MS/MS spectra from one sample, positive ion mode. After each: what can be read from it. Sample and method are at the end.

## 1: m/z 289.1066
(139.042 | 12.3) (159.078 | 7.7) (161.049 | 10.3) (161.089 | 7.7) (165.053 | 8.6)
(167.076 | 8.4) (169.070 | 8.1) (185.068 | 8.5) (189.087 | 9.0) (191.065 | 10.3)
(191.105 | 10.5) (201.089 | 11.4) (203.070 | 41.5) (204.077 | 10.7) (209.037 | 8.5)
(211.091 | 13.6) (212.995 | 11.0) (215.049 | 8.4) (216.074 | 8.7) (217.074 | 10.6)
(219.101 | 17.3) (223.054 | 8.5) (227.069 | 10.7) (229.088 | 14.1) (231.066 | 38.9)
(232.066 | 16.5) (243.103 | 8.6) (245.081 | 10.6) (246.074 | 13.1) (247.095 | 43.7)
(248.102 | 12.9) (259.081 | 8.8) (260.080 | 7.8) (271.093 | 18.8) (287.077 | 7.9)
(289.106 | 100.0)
The ion is C16H17O5+. RT = 3.0 min

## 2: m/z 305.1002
(144.055 | 6.4) (146.997 | 4.1) (151.075 | 4.1)(C9H11O2+) (157.091 | 4.8) (158.069 | 4.8)
(159.083 | 4.6) (174.066 | 9.6) (175.073 | 5.9)(C11H11O2+) (185.059 | 4.3)(C12H9O2+) (187.070 | 4.7)
(189.092 | 7.5)(C12H13O2+) (202.057 | 5.0) (217.086 | 41.9)(C13H13O3+) (218.085 | 11.3) (219.103 | 4.8)(C13H15O3+)
(227.060 | 4.2) (230.053 | 5.8) (231.056 | 4.2) (245.016 | 4.1) (245.081 | 100.0)(C14H13O4+)
(246.079 | 13.3) (247.094 | 5.8)(C14H15O4+) (287.074 | 4.8) (289.101 | 11.2) (290.110 | 4.3)
(303.090 | 5.5)
Ion C16H17O6+, likely [M+H]+ of C16H16O6; structure open. (p = 0.83). RT = 3.3 min

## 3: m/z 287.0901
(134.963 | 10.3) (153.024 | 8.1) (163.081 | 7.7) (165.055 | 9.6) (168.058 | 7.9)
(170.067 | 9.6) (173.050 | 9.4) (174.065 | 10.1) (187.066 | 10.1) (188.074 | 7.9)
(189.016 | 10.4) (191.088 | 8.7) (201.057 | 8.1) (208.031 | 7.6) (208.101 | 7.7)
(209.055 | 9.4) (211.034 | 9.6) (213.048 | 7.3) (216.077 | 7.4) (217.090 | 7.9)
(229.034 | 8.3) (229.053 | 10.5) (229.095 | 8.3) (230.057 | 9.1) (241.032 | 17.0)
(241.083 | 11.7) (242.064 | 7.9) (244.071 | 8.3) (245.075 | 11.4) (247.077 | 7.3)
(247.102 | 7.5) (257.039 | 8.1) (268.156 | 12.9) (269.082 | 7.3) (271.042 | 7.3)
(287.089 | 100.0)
The ion is C16H15O5+. This ion alone may not settle the call. RT = 3.3 min

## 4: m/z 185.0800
(124.001 | 4.1) (125.993 | 5.2) (129.017 | 42.6)(C5H5O4+) (130.012 | 5.1) (130.026 | 4.6)
(139.075 | 13.4)(C8H11O2+) (141.084 | 4.4) (144.986 | 5.6) (155.953 | 4.2) (167.069 | 100.0)(C9H11O3+)
(168.071 | 10.0) (183.099 | 11.7) (185.082 | 50.4)(C9H13O4+ (precursor))
Tentative composition C9H13O4+. (p = 0.81). RT = 3.4 min

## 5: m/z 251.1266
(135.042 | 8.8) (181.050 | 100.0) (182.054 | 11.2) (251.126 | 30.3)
Candidate ion formulas, none certain: C14H19O4+ (42% of fragment height). The first would be C14H18O4 as [M+H]+. Under C14H19O4+: fragments: 181.050 C9H9O4+, 135.042 C8H7O2+. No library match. RT = 4.3 min

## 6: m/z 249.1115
(91.057 | 4.4) (108.012 | 5.2) (123.050 | 5.1) (135.046 | 4.7) (135.083 | 4.5)
(136.018 | 6.8) (141.073 | 6.8) (146.073 | 5.2) (147.010 | 7.6) (151.039 | 57.5)(C8H7O3+)
(152.038 | 15.0) (153.046 | 6.1) (154.940 | 8.0) (168.909 | 4.2) (168.980 | 6.2)
(173.054 | 4.3) (175.116 | 4.5) (178.060 | 4.4) (179.034 | 100.0)(C9H7O4+) (180.035 | 17.3)
(181.049 | 5.2)(C9H9O4+) (195.052 | 10.4) (195.071 | 8.1) (197.046 | 10.1) (198.037 | 5.9)
(201.052 | 7.8) (205.059 | 4.6) (205.087 | 5.6)(C12H13O3+) (207.056 | 9.5) (216.080 | 4.5)
(217.044 | 5.1) (221.119 | 4.9)(C13H17O3+) (228.994 | 4.4) (247.096 | 14.5) (249.112 | 60.2)(C14H17O4+ (precursor))
Tentative composition C14H17O4+. (p = 0.61). RT = 5.5 min

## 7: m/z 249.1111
(95.048 | 5.5)(C6H7O+) (128.058 | 6.2) (135.037 | 5.2) (147.006 | 4.9) (151.038 | 25.2)(C8H7O3+)
(152.937 | 5.3) (161.064 | 8.1) (165.048 | 7.2) (174.077 | 4.3) (177.054 | 5.3)(C10H9O3+)
(178.055 | 5.1) (179.033 | 100.0)(C9H7O4+) (180.035 | 6.0) (187.070 | 6.1) (197.046 | 5.1)
(201.037 | 6.7) (201.060 | 6.9) (203.096 | 4.0) (207.066 | 9.1)(C11H11O4+) (216.087 | 5.0)
(231.100 | 7.1)(C14H15O3+) (233.079 | 5.2)(C13H13O4+) (247.099 | 5.6) (249.110 | 56.6)(C14H17O4+ (precursor))
Tentative composition C14H17O4+. (p = 0.68). RT = 5.6 min

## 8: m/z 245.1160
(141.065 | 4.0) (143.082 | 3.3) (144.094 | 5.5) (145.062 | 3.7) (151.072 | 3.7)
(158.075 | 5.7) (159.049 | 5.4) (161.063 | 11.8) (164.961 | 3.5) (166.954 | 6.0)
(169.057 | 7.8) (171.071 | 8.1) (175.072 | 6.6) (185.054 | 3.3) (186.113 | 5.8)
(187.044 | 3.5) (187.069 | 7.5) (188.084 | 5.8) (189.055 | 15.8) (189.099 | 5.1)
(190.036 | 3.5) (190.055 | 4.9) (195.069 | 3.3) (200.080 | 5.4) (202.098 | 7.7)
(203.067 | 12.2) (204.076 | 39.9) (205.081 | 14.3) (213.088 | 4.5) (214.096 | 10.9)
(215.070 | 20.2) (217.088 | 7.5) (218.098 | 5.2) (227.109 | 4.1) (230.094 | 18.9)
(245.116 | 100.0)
Tentative composition C15H17O3+. RT = 6.2 min

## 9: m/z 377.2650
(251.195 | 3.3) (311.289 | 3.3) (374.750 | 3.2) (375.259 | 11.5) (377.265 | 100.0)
The ion is C21H38NaO4+. This ion alone may not settle the call. RT = 7.5 min

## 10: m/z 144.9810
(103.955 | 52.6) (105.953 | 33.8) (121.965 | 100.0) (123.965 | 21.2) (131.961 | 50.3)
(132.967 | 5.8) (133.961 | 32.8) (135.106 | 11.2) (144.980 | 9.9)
Likely inorganic or metal-containing ion. (p = 0.80). RT = 9.1 min

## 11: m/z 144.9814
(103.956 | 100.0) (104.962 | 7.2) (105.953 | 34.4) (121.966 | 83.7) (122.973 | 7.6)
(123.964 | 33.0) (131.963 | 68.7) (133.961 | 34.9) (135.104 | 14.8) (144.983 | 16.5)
Likely inorganic or metal-containing ion. (p = 0.80). RT = 9.6 min

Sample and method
Organism listed for the study: Fungi
Acquired on: maXis
Study design: A collection of fungal isolates from varied environments profiled by LC-MS on a maXis instrument for the GNPS platform.
Method: maXis
Dataset: Fungi Collection
